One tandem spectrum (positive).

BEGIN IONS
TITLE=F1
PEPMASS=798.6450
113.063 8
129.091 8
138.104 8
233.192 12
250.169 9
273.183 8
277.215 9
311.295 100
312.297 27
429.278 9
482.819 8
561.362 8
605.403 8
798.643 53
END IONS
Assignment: Low-mass fragments fit 129.091 C7H13O2+. Retention 682 s.

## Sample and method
Species: Cyanobacteria
Acquired on: maXis
Study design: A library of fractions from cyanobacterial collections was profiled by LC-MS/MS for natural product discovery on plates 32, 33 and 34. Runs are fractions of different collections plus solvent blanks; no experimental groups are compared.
Project: Cyanobacteria Plate 32 33 34
